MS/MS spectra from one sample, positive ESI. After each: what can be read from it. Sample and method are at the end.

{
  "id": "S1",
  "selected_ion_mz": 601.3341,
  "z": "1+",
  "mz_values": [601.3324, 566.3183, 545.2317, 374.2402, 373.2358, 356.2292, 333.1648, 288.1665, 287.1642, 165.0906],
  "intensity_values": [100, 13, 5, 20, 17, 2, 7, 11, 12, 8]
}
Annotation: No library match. No formula scored well. Retention 639 s.

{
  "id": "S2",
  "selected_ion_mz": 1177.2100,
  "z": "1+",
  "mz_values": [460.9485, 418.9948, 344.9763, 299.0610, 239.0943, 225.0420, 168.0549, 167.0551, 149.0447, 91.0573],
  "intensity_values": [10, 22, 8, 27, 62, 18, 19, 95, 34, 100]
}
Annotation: Reads as siloxane background ion. (p = 0.95). Retention 778 s.

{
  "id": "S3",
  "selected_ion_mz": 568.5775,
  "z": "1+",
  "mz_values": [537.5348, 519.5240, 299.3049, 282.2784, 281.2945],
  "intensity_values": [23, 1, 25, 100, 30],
  "assignment": ["C34H69N2O2+ loss of CH5N", "", "C18H39N2O+", "C18H36NO+", "C18H37N2+"]
}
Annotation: Ion C35H74N3O2+, likely [M+NH4]+ of C35H70N2O2; structure open. (p = 0.71). Retention 780 s.
Structure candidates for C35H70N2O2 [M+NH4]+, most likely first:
N-[2-(hexadecanoylamino)ethyl]heptadecanamide, CCCCCCCCCCCCCCCCC(=O)NCCNC(=O)CCCCCCCCCCCCCCC 36%
not listed 64%

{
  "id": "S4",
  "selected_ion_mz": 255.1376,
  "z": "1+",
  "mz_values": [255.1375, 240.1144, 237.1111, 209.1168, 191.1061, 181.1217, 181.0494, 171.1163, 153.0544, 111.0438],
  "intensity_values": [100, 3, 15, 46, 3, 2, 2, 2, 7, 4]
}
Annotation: Tentative composition C17H19O2+. Possibly formed in the source. Retention 641 s.

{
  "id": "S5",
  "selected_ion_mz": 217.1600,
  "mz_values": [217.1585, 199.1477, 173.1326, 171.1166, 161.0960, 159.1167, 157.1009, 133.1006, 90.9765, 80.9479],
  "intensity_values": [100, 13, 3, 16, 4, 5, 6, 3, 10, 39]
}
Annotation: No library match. No formula scored well. Low-mass fragments fit 173.1326 C13H17+, 171.1166 C13H15+, 159.1167 C12H15+, 157.1009 C12H13+, 133.1006 C10H13+. Retention 637 s.

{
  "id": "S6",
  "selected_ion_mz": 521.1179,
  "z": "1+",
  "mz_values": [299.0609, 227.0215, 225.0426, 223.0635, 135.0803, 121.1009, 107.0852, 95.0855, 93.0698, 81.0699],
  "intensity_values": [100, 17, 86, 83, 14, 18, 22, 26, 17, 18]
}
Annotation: Reads as siloxane background ion. (p = 0.95). Retention 645 s.

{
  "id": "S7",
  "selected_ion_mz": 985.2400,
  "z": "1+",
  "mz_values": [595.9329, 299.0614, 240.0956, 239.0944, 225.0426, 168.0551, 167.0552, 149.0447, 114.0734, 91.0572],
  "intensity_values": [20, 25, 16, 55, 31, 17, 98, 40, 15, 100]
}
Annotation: Reads as siloxane background ion. (p = 0.95). Retention 680 s.

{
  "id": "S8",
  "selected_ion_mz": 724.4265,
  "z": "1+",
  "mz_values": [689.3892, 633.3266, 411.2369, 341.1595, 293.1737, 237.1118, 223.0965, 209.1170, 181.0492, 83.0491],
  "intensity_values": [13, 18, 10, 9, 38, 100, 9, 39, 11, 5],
  "assignment": ["C38H57O11+ loss of H2O + NH3", "", "C22H35O7+", "C17H25O7+", "C17H25O4+", "C13H17O4+", "C12H15O4+", "C12H17O3+", "C9H9O4+", "C5H7O+"]
}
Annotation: Tentative composition C38H62NO12+. Another ion of the same compound would help confirm this. (p = 0.73). Retention 632 s.

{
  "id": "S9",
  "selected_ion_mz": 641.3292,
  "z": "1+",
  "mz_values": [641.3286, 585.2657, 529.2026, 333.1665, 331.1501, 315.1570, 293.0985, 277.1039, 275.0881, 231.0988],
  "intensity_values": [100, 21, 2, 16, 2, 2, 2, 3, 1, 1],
  "assignment": ["C34H50NaO10+ precursor", "C30H42NaO10+ loss of C4H8", "C26H34NaO10+", "C17H26NaO5+", "C17H24NaO5+", "C17H24NaO4+", "C13H18NaO6+", "C13H18NaO5+", "C13H16NaO5+", "C12H16NaO3+"]
}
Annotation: Ion C34H50NaO10+, likely [M+Na]+ of C34H50O10; structure open. (p = 0.80). Retention 646 s.

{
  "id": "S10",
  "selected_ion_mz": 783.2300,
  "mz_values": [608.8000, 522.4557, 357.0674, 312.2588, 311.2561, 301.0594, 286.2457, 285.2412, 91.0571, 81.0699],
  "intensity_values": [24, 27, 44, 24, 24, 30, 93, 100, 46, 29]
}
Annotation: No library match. No formula scored well. Low-mass fragments fit 81.0699 C6H9+. Retention 758 s.

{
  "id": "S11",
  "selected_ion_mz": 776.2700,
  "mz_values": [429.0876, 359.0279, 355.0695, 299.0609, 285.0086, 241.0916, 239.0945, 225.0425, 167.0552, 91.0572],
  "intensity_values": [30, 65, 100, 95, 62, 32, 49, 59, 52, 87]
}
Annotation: Reads as siloxane background ion. (p = 0.95). Retention 767 s.

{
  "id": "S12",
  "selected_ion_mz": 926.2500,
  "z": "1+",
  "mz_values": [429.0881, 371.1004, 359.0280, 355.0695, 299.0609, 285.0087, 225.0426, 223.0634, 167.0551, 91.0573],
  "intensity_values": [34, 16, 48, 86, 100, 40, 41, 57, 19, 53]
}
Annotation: Reads as siloxane background ion. (p = 0.95). Retention 761 s.

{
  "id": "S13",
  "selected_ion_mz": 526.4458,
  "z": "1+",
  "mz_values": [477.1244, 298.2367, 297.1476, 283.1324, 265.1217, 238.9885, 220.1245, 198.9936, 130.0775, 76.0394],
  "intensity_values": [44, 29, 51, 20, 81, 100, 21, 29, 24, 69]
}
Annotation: Ion formula C31H60NO5+; adduct and structure open. A better scan would help confirm this. Retention 667 s.

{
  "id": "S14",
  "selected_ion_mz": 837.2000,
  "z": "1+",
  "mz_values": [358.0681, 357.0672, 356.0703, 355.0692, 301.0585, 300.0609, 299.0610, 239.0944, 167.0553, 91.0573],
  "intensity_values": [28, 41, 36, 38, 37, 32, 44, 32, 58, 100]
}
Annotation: Reads as siloxane background ion. (p = 0.95). Retention 762 s.
